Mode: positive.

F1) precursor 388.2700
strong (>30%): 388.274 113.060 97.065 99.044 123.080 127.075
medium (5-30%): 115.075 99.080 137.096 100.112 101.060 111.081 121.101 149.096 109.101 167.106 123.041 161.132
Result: Tentative formulas, best first: C20H38NO6+ 0.56. If C20H38NO6+: assigned ions: 167.106 C10H15O2+, 161.132 C12H17+, 149.096 C10H13O+, 137.096 C9H13O+, 127.075 C7H11O2+, 123.080 C8H11O+, 121.101 C9H13+, 115.075 C6H11O2+, 113.060 C6H9O2+, 111.081 C7H11O+, 109.101 C8H13+, 101.060 C5H9O2+, 99.080 C6H11O+, 99.044 C5H7O2+, 97.065 C6H9O+. RT = 5.7 min

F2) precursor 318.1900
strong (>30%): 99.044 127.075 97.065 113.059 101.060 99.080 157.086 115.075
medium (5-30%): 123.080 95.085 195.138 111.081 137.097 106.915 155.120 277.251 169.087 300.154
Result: Ion C15H28NO6+, likely [M+NH4]+ of C15H24O6; structure open. Estimated probability 0.89. RT = 5.8 min.
Peaks:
m/z 95.085 C7H11+
m/z 97.065 C6H9O+
m/z 99.044 C5H7O2+
m/z 99.080 C6H11O+
m/z 101.060 C5H9O2+
m/z 111.081 C7H11O+
m/z 113.059 C6H9O2+
m/z 115.075 C6H11O2+
m/z 123.080 C8H11O+
m/z 127.075 C7H11O2+
m/z 137.097 C9H13O+
m/z 157.086 C8H13O3+
m/z 195.138 C12H19O2+

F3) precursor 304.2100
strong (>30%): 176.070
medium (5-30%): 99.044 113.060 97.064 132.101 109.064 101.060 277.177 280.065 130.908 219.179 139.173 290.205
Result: Small ions: 113.060 C6H9O2+, 101.060 C5H9O2+. RT = 5.8 min

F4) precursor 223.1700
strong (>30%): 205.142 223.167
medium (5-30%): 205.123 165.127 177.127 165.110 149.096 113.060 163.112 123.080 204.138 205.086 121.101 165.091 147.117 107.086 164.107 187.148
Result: Losses from the precursor: C2H6O to 177.127. Small ions: 147.117 C11H15+, 123.080 C8H11O+, 121.101 C9H13+, 107.086 C8H11+. RT = 5.8 min

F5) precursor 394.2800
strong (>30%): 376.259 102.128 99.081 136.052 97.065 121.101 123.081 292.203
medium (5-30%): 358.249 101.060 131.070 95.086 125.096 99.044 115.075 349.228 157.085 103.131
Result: Small ions: 125.096 C8H13O+, 123.081 C8H11O+, 121.101 C9H13+, 115.075 C6H11O2+, 102.128 C6H16N+, 99.081 C6H11O+, 99.044 C5H7O2+, 95.086 C7H11+. RT = 5.9 min

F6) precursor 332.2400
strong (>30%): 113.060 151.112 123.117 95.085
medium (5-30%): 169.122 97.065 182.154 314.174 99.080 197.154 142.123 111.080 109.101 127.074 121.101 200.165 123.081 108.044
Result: Small ions: 123.117 C9H15+, 123.081 C8H11O+, 121.101 C9H13+, 113.060 C6H9O2+, 109.101 C8H13+, 97.065 C6H9O+, 95.085 C7H11+. RT = 5.9 min

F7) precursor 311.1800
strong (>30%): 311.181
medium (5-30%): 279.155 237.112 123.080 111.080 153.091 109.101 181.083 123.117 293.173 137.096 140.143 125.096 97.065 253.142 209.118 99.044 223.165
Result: Losses from the precursor: CH4O to 279.155. Small ions: 140.143 C9H18N+, 137.096 C9H13O+, 123.117 C9H15+, 109.101 C8H13+, 99.044 C5H7O2+. RT = 5.9 min

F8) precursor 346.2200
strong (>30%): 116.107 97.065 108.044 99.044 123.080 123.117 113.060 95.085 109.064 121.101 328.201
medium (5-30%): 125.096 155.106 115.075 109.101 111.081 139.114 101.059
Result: Tentative formulas, best first: C17H32NO6+ 0.29. Small ions: 123.117 C9H15+, 121.101 C9H13+, 113.060 C6H9O2+, 111.081 C7H11O+, 109.101 C8H13+, 95.085 C7H11+. RT = 6.0 min

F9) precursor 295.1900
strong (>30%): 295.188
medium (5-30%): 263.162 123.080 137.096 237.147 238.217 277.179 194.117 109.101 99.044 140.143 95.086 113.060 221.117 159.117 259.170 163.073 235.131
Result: Losses from the precursor: H2O to 277.179, 2 H2O to 259.170. Small ions: 159.117 C12H15+, 140.143 C9H18N+, 137.096 C9H13O+, 123.080 C8H11O+, 113.060 C6H9O2+, 109.101 C8H13+, 99.044 C5H7O2+, 95.086 C7H11+. RT = 6.0 min

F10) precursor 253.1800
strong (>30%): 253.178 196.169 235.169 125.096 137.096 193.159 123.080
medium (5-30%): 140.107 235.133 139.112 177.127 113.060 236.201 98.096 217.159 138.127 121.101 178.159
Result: Ion C15H25O3+, likely [M+H]+ of C15H24O3; structure open. Estimated probability 0.88. RT = 6.0 min.
Peaks:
m/z 113.060 C6H9O2+
m/z 121.101 C9H13+
m/z 123.080 C8H11O+
m/z 125.096 C8H13O+
m/z 137.096 C9H13O+
m/z 139.112 C9H15O+
m/z 177.127 C12H17O+ (C3H8O2 lost)
m/z 193.159 C13H21O+ (C2H4O2 lost)
m/z 217.159 C15H21O+ (2 H2O lost)
m/z 235.169 C15H23O2+ (H2O lost)
m/z 253.178 precursor

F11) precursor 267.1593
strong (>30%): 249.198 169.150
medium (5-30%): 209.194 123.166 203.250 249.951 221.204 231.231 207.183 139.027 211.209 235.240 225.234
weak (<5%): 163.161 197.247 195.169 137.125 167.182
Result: Composition C15H23O4+; not identified further. This scan alone may not settle the call. Much of the strong signal is not assigned to this ion. RT = 6.0 min

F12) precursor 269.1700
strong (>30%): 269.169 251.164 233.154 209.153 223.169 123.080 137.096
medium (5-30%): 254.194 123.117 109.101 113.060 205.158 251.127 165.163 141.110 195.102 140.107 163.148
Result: Small ions: 123.117 C9H15+, 109.101 C8H13+. RT = 6.0 min

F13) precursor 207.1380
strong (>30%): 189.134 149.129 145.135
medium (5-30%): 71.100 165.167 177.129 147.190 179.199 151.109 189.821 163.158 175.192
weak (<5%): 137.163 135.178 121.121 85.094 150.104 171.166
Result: Composition C13H19O2+; not identified further. This scan alone may not settle the call. Much of the strong signal is not assigned to this ion. RT = 6.0 min

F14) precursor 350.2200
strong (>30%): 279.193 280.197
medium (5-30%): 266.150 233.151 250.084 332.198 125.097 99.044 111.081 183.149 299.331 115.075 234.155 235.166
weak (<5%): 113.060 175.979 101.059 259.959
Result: Small ions: 125.097 C8H13O+, 111.081 C7H11O+. RT = 6.1 min

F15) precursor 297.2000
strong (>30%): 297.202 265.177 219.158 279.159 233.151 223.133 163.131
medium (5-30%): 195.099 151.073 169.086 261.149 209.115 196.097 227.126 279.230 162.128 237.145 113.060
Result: Small ions: 162.128 C11H16N+. RT = 6.1 min

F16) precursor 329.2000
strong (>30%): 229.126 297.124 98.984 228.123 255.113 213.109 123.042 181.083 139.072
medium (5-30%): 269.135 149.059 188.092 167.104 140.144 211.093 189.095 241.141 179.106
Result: Small ions: 140.144 C9H18N+. RT = 6.1 min

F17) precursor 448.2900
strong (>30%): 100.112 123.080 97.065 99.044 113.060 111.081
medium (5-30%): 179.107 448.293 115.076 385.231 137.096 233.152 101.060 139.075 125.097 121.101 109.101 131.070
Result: Best ion formula, uncertain: C22H42NO8+. Estimated probability 0.79. RT = 6.2 min.
Peaks:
m/z 97.065 C6H9O+
m/z 99.044 C5H7O2+
m/z 100.112 C6H14N+
m/z 101.060 C5H9O2+
m/z 109.101 C8H13+
m/z 111.081 C7H11O+
m/z 113.060 C6H9O2+
m/z 115.076 C6H11O2+
m/z 121.101 C9H13+
m/z 123.080 C8H11O+
m/z 125.097 C8H13O+
m/z 131.070 C6H11O3+
m/z 137.096 C9H13O+
m/z 139.075 C8H11O2+
m/z 179.107 C11H15O2+
m/z 233.152 C15H21O2+
m/z 448.293 precursor

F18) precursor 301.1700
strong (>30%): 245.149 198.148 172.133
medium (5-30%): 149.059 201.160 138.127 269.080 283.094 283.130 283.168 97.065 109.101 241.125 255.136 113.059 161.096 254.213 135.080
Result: Small ions: 138.127 C9H16N+, 109.101 C8H13+. RT = 6.2 min

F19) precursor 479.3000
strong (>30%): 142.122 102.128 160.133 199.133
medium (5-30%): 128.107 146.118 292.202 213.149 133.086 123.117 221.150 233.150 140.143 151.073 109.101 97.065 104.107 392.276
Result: Small ions: 146.118 C7H16NO2+, 140.143 C9H18N+, 133.086 C6H13O3+, 123.117 C9H15+, 109.101 C8H13+, 104.107 C5H14NO+, 102.128 C6H16N+, 97.065 C6H9O+. RT = 6.2 min

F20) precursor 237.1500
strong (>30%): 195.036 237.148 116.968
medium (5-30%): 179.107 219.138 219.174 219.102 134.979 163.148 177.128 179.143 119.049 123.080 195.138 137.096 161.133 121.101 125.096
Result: Best ion formula, uncertain: C14H21O3+. RT = 6.2 min

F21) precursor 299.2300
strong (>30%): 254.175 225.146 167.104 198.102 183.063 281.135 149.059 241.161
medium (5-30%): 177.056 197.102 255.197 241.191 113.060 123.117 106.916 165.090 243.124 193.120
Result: Unassigned. RT = 6.6 min

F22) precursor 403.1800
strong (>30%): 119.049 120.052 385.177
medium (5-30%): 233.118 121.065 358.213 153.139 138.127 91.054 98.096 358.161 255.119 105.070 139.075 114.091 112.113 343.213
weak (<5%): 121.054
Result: Small ions: 153.139 C9H17N2+, 138.127 C9H16N+, 114.091 C6H12NO+, 112.113 C7H14N+, 105.070 C8H9+, 98.096 C6H12N+, 91.054 C7H7+. RT = 6.6 min

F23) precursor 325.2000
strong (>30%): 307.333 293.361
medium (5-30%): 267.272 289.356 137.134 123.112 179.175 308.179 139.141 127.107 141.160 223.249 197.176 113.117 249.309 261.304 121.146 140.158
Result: Composition C18H29O5+; not identified further. This scan alone may not settle the call. Much of the strong signal is not assigned to this ion. RT = 6.6 min

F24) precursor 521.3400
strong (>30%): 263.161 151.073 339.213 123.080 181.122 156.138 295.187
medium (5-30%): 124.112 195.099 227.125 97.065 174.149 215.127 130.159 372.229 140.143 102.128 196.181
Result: Small ions: 174.149 C9H20NO2+, 140.143 C9H18N+, 130.159 C8H20N+, 124.112 C8H14N+, 102.128 C6H16N+, 97.065 C6H9O+. RT = 6.6 min

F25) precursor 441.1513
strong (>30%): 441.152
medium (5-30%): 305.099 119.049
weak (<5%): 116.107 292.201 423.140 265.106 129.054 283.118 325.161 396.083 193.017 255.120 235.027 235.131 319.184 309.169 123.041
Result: Ion C22H26NaO8+, likely [M+Na]+ of C22H26O8; structure open. Class: Benzene and substituted derivatives. Estimated probability 0.90. RT = 6.7 min.
Possible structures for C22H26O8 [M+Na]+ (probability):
Cc1ccc(C(=O)OCC(O)C(O)C(O)C(O)COC(=O)c2ccc(C)cc2)cc1 (in silico) (0.13)
O=C(Cc1ccccc1)OCC(O)C(O)C(O)C(O)COC(=O)Cc1ccccc1 (0.03)
not listed (0.84)
Peaks:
m/z 119.049 C8H7O+
m/z 123.041 C5H8NaO2+
m/z 129.054 C6H9O3+
m/z 235.131 C12H20NaO3+
m/z 255.120 C11H20NaO5+
m/z 283.118 C14H19O6+
m/z 305.099 C14H18NaO6+
m/z 423.140 C22H24NaO7+ (H2O lost)
m/z 441.152 precursor

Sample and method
Source: Homo sapiens
Instrument: LTQ Orbitrap Velos
Preparation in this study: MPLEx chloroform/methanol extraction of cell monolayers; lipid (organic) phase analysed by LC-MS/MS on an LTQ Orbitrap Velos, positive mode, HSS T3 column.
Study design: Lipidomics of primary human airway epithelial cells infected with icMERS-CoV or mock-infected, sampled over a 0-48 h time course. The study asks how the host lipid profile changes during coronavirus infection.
Material: primary human airway epithelial cells
Treatment: icMERS-CoV infection
Method: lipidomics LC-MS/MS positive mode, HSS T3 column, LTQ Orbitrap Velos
Time: 48 h
Dataset: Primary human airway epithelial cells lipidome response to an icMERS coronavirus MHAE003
